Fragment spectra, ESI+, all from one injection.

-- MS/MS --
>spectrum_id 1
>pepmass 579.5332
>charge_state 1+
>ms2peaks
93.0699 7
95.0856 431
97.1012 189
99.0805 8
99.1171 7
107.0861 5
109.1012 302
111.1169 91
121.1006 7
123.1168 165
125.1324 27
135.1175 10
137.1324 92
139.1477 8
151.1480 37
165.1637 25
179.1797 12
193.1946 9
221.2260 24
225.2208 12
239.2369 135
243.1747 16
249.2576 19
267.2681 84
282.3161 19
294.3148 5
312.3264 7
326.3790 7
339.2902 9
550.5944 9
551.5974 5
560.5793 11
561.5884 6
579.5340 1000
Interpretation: Tentative composition C37H71O4+. Elutes at 63.8 min.
Peak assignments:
m/z 95.0856 C7H11+
m/z 97.1012 C7H13+
m/z 109.1012 C8H13+
m/z 111.1169 C8H15+
m/z 123.1168 C9H15+
m/z 125.1324 C9H17+
m/z 137.1324 C10H17+
m/z 151.1480 C11H19+
m/z 165.1637 C12H21+
m/z 221.2260 C16H29+
m/z 239.2369 C16H31O+
m/z 249.2576 C18H33+
m/z 267.2681 C18H35O+
m/z 579.5340 C37H71O4+ precursor

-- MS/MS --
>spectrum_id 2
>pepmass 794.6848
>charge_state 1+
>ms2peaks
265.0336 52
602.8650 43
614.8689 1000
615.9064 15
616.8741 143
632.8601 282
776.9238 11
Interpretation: Ion formula C48H92NO7+; adduct and structure open. A better scan would help confirm this. Some main peaks are unassigned, so the spectrum may be mixed. Elutes at 64.0 min.

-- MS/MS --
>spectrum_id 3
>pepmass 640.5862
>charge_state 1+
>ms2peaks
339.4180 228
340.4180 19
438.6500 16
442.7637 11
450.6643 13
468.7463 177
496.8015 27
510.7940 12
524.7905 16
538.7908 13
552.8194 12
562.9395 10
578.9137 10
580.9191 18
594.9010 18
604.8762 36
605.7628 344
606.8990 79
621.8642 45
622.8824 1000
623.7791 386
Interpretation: Tentative composition C39H78NO5+. Some main peaks are unassigned, so the spectrum may be mixed. Elutes at 64.1 min.

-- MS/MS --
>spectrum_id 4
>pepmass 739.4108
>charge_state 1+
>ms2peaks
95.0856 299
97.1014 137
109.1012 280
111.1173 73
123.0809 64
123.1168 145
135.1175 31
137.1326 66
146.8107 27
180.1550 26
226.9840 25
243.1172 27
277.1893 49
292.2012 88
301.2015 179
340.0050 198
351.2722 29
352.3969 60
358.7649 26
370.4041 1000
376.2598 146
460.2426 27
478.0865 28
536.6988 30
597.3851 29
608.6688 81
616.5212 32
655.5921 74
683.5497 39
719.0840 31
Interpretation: Low-mass fragments fit 137.1326 C10H17+, 123.1168 C9H15+, 123.0809 C8H11O+, 111.1173 C8H15+, 109.1012 C8H13+, 97.1014 C7H13+, 95.0856 C7H11+. Formula: undetermined. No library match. Elutes at 63.7 min.

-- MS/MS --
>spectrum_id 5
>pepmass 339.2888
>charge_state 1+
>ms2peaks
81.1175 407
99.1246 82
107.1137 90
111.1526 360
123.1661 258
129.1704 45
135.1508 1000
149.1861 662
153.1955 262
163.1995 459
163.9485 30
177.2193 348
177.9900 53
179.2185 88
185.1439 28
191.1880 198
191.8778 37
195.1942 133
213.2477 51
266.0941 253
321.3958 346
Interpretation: Ion formula C21H39O3+; adduct and structure open. A better scan would help confirm this. Some main peaks are unassigned, so the spectrum may be mixed. Elutes at 63.8 min.

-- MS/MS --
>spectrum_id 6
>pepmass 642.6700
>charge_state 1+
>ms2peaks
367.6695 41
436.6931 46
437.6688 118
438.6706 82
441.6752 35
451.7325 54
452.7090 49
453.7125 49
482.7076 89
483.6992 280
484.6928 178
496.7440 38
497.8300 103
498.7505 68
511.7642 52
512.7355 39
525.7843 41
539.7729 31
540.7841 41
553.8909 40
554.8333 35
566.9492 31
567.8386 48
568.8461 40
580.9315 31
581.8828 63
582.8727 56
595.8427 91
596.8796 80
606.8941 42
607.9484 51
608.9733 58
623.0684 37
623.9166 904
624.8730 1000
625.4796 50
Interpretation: Likely inorganic or metal-containing ion. Elutes at 63.5 min.

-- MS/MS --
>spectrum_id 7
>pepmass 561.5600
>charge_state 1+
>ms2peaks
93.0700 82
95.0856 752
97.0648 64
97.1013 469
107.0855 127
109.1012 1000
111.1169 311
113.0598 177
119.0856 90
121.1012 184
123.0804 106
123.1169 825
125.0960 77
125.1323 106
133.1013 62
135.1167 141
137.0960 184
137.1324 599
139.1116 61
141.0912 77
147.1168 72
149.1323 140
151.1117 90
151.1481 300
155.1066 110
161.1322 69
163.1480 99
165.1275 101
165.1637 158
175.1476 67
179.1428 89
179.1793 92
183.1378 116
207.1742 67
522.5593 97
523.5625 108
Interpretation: Likely formula C38H72O2 ([M+H]+, ion C38H73O2+). Elutes at 63.6 min.
Peak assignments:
m/z 93.0700 C7H9+
m/z 95.0856 C7H11+
m/z 97.0648 C6H9O+
m/z 97.1013 C7H13+
m/z 107.0855 C8H11+
m/z 109.1012 C8H13+
m/z 111.1169 C8H15+
m/z 113.0598 C6H9O2+
m/z 119.0856 C9H11+
m/z 121.1012 C9H13+
m/z 123.0804 C8H11O+
m/z 123.1169 C9H15+
m/z 125.0960 C8H13O+
m/z 125.1323 C9H17+
m/z 133.1013 C10H13+
m/z 135.1167 C10H15+
m/z 137.0960 C9H13O+
m/z 137.1324 C10H17+
m/z 139.1116 C9H15O+
m/z 141.0912 C8H13O2+
m/z 147.1168 C11H15+
m/z 149.1323 C11H17+
m/z 151.1117 C10H15O+
m/z 151.1481 C11H19+
m/z 155.1066 C9H15O2+
m/z 161.1322 C12H17+
m/z 163.1480 C12H19+
m/z 165.1275 C11H17O+
m/z 165.1637 C12H21+
m/z 175.1476 C13H19+
m/z 179.1428 C12H19O+
m/z 179.1793 C13H23+
m/z 183.1378 C11H19O2+
m/z 207.1742 C14H23O+

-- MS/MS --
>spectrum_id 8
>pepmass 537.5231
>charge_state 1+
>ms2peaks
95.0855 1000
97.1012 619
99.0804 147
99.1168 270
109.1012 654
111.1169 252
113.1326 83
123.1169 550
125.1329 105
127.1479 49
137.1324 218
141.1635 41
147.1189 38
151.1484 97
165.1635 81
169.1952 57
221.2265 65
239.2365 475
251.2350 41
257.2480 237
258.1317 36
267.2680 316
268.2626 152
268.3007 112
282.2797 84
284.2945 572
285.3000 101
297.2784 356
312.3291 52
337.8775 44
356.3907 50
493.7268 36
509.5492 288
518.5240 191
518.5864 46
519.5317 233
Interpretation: Low-mass fragments fit 169.1952 C12H25+, 165.1635 C12H21+, 151.1484 C11H19+, 137.1324 C10H17+, 125.1329 C9H17+, 123.1169 C9H15+, 113.1326 C8H17+, 111.1169 C8H15+, 109.1012 C8H13+, 99.1168 C7H15+, 97.1012 C7H13+, 95.0855 C7H11+. Formula candidates: C35H69O3+ (score 0.40, explains 71%). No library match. Elutes at 63.8 min.

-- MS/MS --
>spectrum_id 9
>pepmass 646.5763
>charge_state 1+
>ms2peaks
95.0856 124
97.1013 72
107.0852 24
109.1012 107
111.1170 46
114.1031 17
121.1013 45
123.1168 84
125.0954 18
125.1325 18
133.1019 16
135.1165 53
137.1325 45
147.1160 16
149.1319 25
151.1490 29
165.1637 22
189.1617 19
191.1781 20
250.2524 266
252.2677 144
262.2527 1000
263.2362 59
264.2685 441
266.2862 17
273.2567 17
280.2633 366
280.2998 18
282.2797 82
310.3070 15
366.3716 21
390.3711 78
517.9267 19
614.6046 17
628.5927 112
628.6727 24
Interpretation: Likely inorganic or metal-containing ion. A better scan would help confirm this. Elutes at 63.7 min.

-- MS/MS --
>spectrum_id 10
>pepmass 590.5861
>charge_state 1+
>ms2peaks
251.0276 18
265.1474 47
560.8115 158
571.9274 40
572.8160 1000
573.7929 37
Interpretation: Ion formula C39H76NO2+; adduct and structure open. A better scan would help confirm this. Some main peaks are unassigned, so the spectrum may be mixed. Elutes at 63.4 min.

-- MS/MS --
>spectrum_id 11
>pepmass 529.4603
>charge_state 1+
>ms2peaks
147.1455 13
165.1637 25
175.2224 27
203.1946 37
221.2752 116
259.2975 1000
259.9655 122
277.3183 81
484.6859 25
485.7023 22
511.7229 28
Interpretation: Ion formula C35H61O3+; adduct and structure open. A better scan would help confirm this. Some main peaks are unassigned, so the spectrum may be mixed. Elutes at 63.6 min.

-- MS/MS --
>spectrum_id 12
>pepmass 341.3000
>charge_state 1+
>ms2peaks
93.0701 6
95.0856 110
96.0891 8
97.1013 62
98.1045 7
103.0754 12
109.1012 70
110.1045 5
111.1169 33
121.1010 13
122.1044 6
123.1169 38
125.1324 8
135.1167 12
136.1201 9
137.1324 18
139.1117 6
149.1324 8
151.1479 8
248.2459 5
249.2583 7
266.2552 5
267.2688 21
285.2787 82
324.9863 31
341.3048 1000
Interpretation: Low-mass fragments fit 151.1479 C11H19+, 137.1324 C10H17+, 135.1167 C10H15+, 125.1324 C9H17+, 123.1169 C9H15+, 121.1010 C9H13+, 111.1169 C8H15+, 109.1012 C8H13+, 97.1013 C7H13+, 95.0856 C7H11+, 93.0701 C7H9+. Formula: undetermined. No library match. Elutes at 63.8 min.

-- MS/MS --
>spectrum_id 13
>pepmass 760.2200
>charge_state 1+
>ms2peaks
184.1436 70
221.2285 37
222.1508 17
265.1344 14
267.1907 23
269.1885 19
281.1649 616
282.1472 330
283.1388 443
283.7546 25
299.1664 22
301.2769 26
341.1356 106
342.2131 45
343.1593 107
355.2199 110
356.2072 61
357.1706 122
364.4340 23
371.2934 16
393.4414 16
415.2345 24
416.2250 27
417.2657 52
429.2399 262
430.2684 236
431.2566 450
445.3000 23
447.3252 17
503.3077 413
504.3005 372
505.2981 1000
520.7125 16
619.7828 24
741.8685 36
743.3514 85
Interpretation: Likely siloxane background ion. A better scan would help confirm this. Elutes at 63.9 min.

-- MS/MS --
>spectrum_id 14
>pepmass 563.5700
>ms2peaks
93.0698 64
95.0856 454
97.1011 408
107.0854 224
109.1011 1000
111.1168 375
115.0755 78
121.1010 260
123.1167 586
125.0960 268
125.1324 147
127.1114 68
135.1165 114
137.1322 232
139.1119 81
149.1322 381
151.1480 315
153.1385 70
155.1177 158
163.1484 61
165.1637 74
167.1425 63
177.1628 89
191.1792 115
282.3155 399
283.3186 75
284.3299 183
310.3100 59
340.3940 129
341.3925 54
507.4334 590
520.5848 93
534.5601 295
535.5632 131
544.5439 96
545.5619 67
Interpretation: Low-mass fragments fit 165.1637 C12H21+, 163.1484 C12H19+, 153.1385 C9H17N2+, 151.1480 C11H19+, 149.1322 C11H17+, 137.1322 C10H17+, 135.1165 C10H15+, 125.1324 C9H17+, 123.1167 C9H15+, 121.1010 C9H13+, 111.1168 C8H15+, 109.1011 C8H13+, 107.0854 C8H11+, 97.1011 C7H13+, 95.0856 C7H11+, 93.0698 C7H9+. Formula: undetermined. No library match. Elutes at 63.7 min.

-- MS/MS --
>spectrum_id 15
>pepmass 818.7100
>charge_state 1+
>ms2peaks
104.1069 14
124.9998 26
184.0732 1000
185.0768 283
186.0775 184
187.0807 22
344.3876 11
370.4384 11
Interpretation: Tentative composition C46H97N3O6P+. A better scan would help confirm this. Elutes at 64.0 min.
Peak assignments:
m/z 184.0732 C5H15NO4P+

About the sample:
Sample origin: Homo sapiens
MS platform: LTQ Orbitrap Velos
Preparation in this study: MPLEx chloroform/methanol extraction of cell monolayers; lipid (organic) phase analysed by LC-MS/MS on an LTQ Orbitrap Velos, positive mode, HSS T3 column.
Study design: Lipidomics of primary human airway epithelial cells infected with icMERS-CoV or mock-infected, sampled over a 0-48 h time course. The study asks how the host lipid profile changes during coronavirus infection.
Sample: material: primary human airway epithelial cells; time: 24 h; treatment: icMERS-CoV infection; method: lipidomics LC-MS/MS positive mode, HSS T3 column, LTQ Orbitrap Velos
Data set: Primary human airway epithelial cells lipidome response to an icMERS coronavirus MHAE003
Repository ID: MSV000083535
